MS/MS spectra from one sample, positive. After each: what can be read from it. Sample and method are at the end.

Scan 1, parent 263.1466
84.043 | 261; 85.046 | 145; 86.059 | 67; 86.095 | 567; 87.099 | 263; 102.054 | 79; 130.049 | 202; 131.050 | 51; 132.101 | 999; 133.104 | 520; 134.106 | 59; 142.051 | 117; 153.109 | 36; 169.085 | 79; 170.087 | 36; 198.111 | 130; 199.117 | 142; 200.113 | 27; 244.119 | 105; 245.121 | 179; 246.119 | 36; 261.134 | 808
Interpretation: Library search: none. No confident formula. Fragments with one fitting formula: 102.054 C4H8NO2+, 86.095 C5H12N+, 86.059 C4H8NO+. Retention time: 131 s.

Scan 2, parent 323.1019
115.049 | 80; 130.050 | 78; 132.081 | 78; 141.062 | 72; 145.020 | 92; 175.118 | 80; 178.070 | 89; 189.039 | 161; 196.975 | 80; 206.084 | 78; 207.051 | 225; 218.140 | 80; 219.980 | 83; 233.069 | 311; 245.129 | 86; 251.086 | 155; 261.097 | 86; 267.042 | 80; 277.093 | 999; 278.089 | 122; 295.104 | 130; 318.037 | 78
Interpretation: Tentative composition C18H15N2O4+. This scan alone may not settle the call. Retention time: 133 s.
Fragment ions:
  115.049 = C4H7N2O2+
  130.050 = C5H8NO3+
  132.081 = C9H10N+
  233.069 = C15H9N2O+
  277.093 = C17H13N2O2+
  295.104 = C17H15N2O3+

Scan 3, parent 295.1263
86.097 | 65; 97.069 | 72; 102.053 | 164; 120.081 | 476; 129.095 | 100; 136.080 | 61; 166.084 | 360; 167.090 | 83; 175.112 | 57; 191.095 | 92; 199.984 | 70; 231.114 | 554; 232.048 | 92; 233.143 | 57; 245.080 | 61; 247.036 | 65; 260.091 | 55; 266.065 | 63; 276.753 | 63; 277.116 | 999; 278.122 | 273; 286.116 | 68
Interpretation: [M+H]+ of C14H18N2O5; a weak lead is Glutamylphenylalanine, NC(CCC(=O)NC(Cc1ccccc1)C(=O)O)C(=O)O or something close to it. Class: Carboxylic acids and derivatives. This scan alone may not settle the call. Retention time: 134 s.
Candidates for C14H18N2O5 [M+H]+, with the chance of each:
  Glutamylphenylalanine, NC(CCC(=O)NC(Cc1ccccc1)C(=O)O)C(=O)O 0.35
  CC(=O)NC(CO)C(=O)NC(Cc1ccccc1)C(=O)O 0.06
  4-amino-4-[(1-carboxy-2-phenylethyl)carbamoyl]butanoic acid, NC(CCC(=O)O)C(=O)NC(Cc1ccccc1)C(=O)O 0.05
  CC(C(=O)NC(Cc1ccccc1)C(=O)O)C(O)C(N)=O 0.04
  CC(CC(=O)NO)C(=O)NC(Cc1ccccc1)C(=O)O 0.03
  something else 0.47
Fragment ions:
  86.097 = C5H12N+
  120.081 = C8H10N+
  167.090 = C6H15O5+
  175.112 = C12H15O+
  231.114 = C13H15N2O2+
  260.091 = C14H14NO4+
  277.116 = C14H17N2O4+

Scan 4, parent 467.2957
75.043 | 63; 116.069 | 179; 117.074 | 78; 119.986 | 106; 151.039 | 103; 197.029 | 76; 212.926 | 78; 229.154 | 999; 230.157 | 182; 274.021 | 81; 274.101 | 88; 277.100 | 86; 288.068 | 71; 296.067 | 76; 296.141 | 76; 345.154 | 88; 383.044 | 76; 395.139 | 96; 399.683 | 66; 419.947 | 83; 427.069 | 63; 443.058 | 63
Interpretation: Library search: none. No confident formula. Fragments with one fitting formula: 116.069 C5H10NO2+, 75.043 C3H7O2+. Retention time: 134 s.

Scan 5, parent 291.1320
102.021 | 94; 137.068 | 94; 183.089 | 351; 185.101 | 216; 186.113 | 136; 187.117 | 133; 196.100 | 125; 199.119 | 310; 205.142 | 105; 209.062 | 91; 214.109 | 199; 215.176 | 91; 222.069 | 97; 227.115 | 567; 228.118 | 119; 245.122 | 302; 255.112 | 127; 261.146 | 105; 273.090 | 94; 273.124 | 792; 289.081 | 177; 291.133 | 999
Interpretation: Tentative composition C15H19N2O4+. Retention time: 135 s.
Fragment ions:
  183.089 = C12H11N2+
  227.115 = C14H15N2O+
  255.112 = C15H15N2O2+
  273.124 = C15H17N2O3+
  291.133 = precursor

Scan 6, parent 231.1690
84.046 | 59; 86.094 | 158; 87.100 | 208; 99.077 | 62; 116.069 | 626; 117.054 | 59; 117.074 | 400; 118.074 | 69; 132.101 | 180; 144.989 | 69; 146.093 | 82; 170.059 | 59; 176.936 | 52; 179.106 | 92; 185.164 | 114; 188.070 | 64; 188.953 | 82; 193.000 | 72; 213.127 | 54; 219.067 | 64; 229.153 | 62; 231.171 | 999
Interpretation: C11H23N2O3+; most likely C11H22N2O3 as [M+H]+. No structure assigned. Class: Carboxylic acids and derivatives. Retention time: 137 s.
Fragment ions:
  86.094 = C5H12N+
  116.069 = C5H10NO2+
  117.054 = C5H9O3+
  132.101 = C6H14NO2+
  185.164 = C10H21N2O+
  231.171 = precursor

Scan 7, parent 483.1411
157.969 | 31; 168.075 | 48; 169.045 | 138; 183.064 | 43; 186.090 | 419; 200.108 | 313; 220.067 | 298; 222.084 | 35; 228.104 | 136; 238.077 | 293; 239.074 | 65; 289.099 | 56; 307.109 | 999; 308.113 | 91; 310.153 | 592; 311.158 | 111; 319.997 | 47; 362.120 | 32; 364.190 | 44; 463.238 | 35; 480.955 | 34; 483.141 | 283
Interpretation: C19H21F2N6O7+; most likely C19H20F2N6O7 as [M+H]+. No structure assigned. Class: Organooxygen compounds. Retention time: 138 s.
Candidates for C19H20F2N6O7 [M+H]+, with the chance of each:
  O=C(O)C1OC(OC(Cn2cncn2)(Cn2cncn2)c2ccc(F)cc2F)C(O)C(O)C1O 0.41
  something else 0.59
Fragment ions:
  168.075 = C7H10N3O2+
  483.141 = precursor

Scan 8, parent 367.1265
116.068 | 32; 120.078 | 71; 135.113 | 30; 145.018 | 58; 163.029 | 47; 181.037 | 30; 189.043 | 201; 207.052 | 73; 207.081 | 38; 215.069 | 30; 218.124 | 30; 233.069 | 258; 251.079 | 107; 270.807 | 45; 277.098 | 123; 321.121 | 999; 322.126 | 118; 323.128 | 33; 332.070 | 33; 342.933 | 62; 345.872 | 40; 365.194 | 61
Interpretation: Tentative composition C20H19N2O5+. This scan alone may not settle the call. Retention time: 141 s.
Fragment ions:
  233.069 = C15H9N2O+
  251.079 = C15H11N2O2+
  277.098 = C17H13N2O2+
  321.121 = C19H17N2O3+

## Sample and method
Species: Homo sapiens
Mass spectrometer: maXis impact HD
Material: stool (fecal swab)
Extract: 90% ethanol-water
Method: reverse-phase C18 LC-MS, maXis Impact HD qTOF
Project: American Gut Phase 1 - Metabolomics
